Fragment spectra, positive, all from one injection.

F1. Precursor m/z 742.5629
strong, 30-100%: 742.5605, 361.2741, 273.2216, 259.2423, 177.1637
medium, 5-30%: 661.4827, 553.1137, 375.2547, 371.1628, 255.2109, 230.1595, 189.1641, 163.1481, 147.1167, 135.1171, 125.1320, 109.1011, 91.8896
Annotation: Small ions: 163.1481 C12H19+, 147.1167 C11H15+, 135.1171 C10H15+, 109.1011 C8H13+. Formula: undetermined. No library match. Retention 6.0 min.

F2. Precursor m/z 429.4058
strong, 30-100%: 338.3419 [C22H44NO+ (C3H9NO2 lost)]
medium, 5-30%: 321.3159 [C22H41O+ (C3H12N2O2 lost)], 303.3037, 135.1171 [C10H15+], 114.0914 [C6H12NO+], 97.1012 [C7H13+], 95.0858 [C7H11+], 83.0856 [C6H11+]
weak, 0-5%: 123.1168, 121.1015, 111.1167 [C8H15+], 109.1015 [C8H13+], 81.0701 [C6H9+]
Annotation: The ion is C25H53N2O3+. A better scan would help confirm this. Retention 6.8 min.

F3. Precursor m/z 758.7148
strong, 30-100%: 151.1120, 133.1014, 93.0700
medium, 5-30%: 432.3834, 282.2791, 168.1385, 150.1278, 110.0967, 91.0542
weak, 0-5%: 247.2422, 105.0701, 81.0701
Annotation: Small ions: 168.1385 C10H18NO+, 151.1120 C10H15O+, 150.1278 C10H16N+, 133.1014 C10H13+, 110.0967 C7H12N+, 93.0700 C7H9+, 91.0542 C7H7+. Ranked ion formulas (unconfirmed): C48H92N3O3+, score 0.16. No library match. Retention 7.0 min.

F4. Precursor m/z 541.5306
strong, 30-100%: 478.4626 [C31H60NO2+ (C2H9NO lost)], 226.1805 [C13H24NO2+], 180.1749 [C12H22N+]
medium, 5-30%: 496.4729 [C31H62NO3+ (C2H7N lost)], 270.3160 [C18H40N+], 268.3002 [C18H38N+], 208.1699 [C13H22NO+], 124.1124 [C8H14N+], 85.1013 [C6H13+]
weak, 0-5%: 163.1484 [C12H19+], 138.1281, 107.0857, 81.0701
Annotation: C33H69N2O3+; most likely C33H65NO3 as [M+NH4]+. No structure assigned. Retention 6.3 min.

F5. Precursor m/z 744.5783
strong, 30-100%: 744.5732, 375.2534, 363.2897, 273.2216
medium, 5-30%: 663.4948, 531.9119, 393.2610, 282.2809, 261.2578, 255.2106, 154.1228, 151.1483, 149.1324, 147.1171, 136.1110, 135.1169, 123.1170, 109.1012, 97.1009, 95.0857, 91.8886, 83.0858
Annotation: Ranked ion formulas (unconfirmed): C45H78NO7+, score 0.67. Under C45H78NO7+: fragments: 375.2534 C23H35O4+, 363.2897 C23H39O3+, 273.2216 C19H29O+, 261.2578 C19H33+, 255.2106 C19H27+, 154.1228 C9H16NO+, 151.1483 C11H19+, 149.1324 C11H17+, 147.1171 C11H15+, 135.1169 C10H15+, 123.1170 C9H15+, 109.1012 C8H13+, 97.1009 C7H13+, 95.0857 C7H11+, 83.0858 C6H11+. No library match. Retention 6.7 min.

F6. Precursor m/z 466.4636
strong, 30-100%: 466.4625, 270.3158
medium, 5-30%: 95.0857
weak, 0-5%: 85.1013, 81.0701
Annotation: Ranked ion formulas (unconfirmed): C30H60NO2+, score 0.53. Under C30H60NO2+: assigned ions: 270.3158 C18H40N+, 95.0857 C7H11+, 81.0701 C6H9+. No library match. Retention 6.9 min.

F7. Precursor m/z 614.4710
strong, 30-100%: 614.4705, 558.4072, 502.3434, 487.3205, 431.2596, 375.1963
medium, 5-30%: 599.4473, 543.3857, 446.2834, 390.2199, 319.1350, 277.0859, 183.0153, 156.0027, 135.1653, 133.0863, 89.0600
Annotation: Neutral losses: C4H8 to 558.4072. Small ions: 133.0863 C6H13O3+, 89.0600 C4H9O2+. Possible markers: 133.0863 (polyethylene glycol unit), 89.0600 (polyethylene glycol unit). Formula: undetermined. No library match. Retention 7.0 min.

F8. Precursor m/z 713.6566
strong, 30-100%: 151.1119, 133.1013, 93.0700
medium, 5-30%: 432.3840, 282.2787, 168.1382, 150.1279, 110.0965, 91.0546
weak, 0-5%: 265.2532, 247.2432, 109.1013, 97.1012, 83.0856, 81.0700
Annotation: Small ions: 168.1382 C10H18NO+, 151.1119 C10H15O+, 150.1279 C10H16N+, 133.1013 C10H13+, 110.0965 C7H12N+, 93.0700 C7H9+, 91.0546 C7H7+. Ranked ion formulas (unconfirmed): C46H85N2O3+, score 0.33. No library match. Retention 7.1 min.

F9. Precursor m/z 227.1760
strong, 30-100%: 227.1756 [C12H23N2O2+ (precursor)], 209.1651 [C12H21N2O+ (H2O lost)], 100.1121 [C6H14N+ (C6H9NO2 lost)]
medium, 5-30%: 90.9767
weak, 0-5%: 83.0858
Annotation: [M+H]+ of C12H22N2O2; best candidate, uncertain: 1,8-diazacyclotetradecane-2,7-dione, O=C1CCCCC(=O)NCCCCCCN1. Retention 2.5 min.
Structure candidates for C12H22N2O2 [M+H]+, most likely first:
1,8-diazacyclotetradecane-2,7-dione, O=C1CCCCC(=O)NCCCCCCN1, p=65%
not listed, p=35%

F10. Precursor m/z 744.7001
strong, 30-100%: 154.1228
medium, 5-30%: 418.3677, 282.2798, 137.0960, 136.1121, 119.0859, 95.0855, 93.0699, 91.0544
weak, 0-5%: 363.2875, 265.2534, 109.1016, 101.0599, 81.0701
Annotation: Small ions: 154.1228 C9H16NO+, 137.0960 C9H13O+, 136.1121 C9H14N+, 119.0859 C9H11+, 95.0855 C7H11+, 93.0699 C7H9+, 91.0544 C7H7+. Ranked ion formulas (unconfirmed): C52H90NO+, score 0.20; C45H95NO4P+, score 0.14. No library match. Retention 6.1 min.

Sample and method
Mass spectrometer: Q Exactive
Study design: Coral reef dissolved organic matter (DOM) from Mo'orea was extracted from seawater and profiled by untargeted LC-MS/MS.
This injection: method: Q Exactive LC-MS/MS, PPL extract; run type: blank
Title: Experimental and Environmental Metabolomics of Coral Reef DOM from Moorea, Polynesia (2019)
